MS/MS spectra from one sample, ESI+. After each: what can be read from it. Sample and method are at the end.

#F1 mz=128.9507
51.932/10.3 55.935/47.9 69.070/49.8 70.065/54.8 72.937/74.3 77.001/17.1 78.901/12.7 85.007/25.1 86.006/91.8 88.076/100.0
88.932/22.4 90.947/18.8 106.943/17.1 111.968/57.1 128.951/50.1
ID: Likely iron adduct ion: FeC2H3NO2+. A better scan would help confirm this. Elutes at 7.6 min.

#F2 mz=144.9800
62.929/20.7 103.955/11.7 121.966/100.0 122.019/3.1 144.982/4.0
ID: Reads as inorganic or metal-containing ion. A better scan would help confirm this. Elutes at 7.7 min.

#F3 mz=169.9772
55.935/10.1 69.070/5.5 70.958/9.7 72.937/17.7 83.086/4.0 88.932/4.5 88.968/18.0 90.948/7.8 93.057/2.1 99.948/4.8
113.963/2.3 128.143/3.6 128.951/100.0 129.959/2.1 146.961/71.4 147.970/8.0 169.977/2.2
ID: Reads as inorganic or metal-containing ion. Elutes at 8.1 min.

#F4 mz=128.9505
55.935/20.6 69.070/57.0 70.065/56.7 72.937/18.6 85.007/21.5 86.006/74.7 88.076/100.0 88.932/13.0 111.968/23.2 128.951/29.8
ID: Reads as inorganic or metal-containing ion. A better scan would help confirm this. Elutes at 8.1 min.

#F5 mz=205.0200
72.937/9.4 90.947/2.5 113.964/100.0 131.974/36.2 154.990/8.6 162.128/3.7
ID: Reads as inorganic or metal-containing ion. Elutes at 8.0 min.

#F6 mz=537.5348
111.963/2.4 281.294/23.5(C18H37N2+) 282.278/100.0(C18H36NO+) 283.282/3.6 299.305/14.5(C18H39N2O+) 339.790/2.4
ID: [M+H]+ of C34H68N2O2; a weak lead is N-[2-(hexadecanoylamino)ethyl]hexadecanamide, CCCCCCCCCCCCCCCC(=O)NCCNC(=O)CCCCCCCCCCCCCCC or something close to it. Class: Fatty Acyls. Elutes at 7.8 min.
Possible structures for C34H68N2O2 [M+H]+ (probability): N-[2-(hexadecanoylamino)ethyl]hexadecanamide, CCCCCCCCCCCCCCCC(=O)NCCNC(=O)CCCCCCCCCCCCCCC: 68%; other: 32%

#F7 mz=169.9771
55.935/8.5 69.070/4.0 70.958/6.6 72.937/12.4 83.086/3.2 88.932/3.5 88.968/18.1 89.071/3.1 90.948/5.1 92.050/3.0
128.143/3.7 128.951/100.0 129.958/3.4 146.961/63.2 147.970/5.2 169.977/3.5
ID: Reads as inorganic or metal-containing ion. Elutes at 7.9 min.

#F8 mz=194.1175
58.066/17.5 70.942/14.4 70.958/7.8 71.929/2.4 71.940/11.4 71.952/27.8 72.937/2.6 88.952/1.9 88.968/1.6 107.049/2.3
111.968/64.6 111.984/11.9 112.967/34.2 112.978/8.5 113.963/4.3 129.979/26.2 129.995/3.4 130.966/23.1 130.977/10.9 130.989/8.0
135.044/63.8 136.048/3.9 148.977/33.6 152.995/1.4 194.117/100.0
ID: C11H16NO2+; most likely C11H16NO2 as [M]+. No structure assigned. Much of the strong signal is not assigned to this ion. Elutes at 7.6 min.

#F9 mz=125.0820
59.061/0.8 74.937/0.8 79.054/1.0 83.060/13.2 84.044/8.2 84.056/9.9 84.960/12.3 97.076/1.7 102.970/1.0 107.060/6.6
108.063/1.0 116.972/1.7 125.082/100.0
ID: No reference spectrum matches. Formula: undetermined. Fragments with one fitting formula: 97.076 C5H9N2+, 84.056 C3H6N3+, 84.044 C4H6NO+, 83.060 C4H7N2+, 79.054 C6H7+. Elutes at 8.1 min.

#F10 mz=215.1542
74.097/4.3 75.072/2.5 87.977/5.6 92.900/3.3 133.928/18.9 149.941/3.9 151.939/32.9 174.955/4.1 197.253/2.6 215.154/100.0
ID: Reads as inorganic or metal-containing ion. Elutes at 8.1 min.

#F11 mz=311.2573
67.055/48.4(C5H7+) 69.070/64.6(C5H9+) 71.086/51.4(C5H11+) 81.070/64.3(C6H9+) 83.064/35.9 83.086/52.0(C6H11+) 95.085/90.8(C7H11+) 97.101/63.6(C7H13+) 228.100/42.6 270.279/100.0
279.232/76.7(C18H31O2+)
ID: The ion is C19H35O3+. Elutes at 7.9 min.

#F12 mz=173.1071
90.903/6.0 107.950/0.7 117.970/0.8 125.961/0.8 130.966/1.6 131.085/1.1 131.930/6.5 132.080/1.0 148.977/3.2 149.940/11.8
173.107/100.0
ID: Reads as inorganic or metal-containing ion. A better scan would help confirm this. Elutes at 7.8 min.

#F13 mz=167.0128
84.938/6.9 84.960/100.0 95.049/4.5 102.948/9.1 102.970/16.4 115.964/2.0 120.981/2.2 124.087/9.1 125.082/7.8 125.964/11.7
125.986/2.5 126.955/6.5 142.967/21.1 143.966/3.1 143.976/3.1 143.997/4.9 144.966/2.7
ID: Reads as inorganic or metal-containing ion. Elutes at 7.6 min.

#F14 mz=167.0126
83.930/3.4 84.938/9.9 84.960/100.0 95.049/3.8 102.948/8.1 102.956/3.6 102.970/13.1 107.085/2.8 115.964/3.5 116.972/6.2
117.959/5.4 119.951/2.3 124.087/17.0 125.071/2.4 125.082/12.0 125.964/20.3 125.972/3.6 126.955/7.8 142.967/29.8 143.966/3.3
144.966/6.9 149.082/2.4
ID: Reads as inorganic or metal-containing ion. Elutes at 7.8 min.

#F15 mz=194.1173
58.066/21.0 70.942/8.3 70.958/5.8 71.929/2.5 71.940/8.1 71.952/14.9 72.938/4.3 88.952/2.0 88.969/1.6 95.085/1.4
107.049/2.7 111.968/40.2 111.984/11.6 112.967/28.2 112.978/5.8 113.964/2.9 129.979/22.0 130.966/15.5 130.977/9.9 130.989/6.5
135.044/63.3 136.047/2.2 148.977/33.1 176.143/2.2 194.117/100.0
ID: C11H16NO2+; most likely C11H16NO2 as [M]+. No structure assigned. Elutes at 8.0 min.

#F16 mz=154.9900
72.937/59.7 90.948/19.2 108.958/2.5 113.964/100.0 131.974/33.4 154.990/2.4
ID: Reads as inorganic or metal-containing ion. Elutes at 7.7 min.

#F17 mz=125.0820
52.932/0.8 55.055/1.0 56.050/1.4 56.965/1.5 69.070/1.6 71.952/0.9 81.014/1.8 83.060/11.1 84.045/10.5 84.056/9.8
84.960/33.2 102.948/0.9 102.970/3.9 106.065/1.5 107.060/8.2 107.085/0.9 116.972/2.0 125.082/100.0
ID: C5H9N4+; most likely C5H8N4 as [M+H]+. No structure assigned. Elutes at 7.7 min.

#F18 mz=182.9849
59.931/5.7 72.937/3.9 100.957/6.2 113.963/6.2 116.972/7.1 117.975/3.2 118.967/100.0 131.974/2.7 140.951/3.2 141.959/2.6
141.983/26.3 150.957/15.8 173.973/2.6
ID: Reads as inorganic or metal-containing ion. Elutes at 7.9 min.

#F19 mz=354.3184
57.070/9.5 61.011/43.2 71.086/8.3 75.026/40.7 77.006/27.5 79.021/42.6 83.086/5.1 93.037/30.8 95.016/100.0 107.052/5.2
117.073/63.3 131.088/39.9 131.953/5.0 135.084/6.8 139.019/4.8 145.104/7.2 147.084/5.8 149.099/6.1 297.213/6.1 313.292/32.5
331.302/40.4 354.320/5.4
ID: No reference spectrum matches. Formula: undetermined. Fragments with one fitting formula: 83.086 C6H11+, 71.086 C5H11+, 57.070 C4H9+. Elutes at 7.8 min.

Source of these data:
Species: Rattus
Acquired on: Q Exactive
Preparation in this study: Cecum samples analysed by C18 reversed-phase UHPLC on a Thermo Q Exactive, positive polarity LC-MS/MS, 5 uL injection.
Material: cecum
Method: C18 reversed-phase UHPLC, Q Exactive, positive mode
Study: SEED - Rat Cecum
Tags: SEED, CMI, rat, cecum
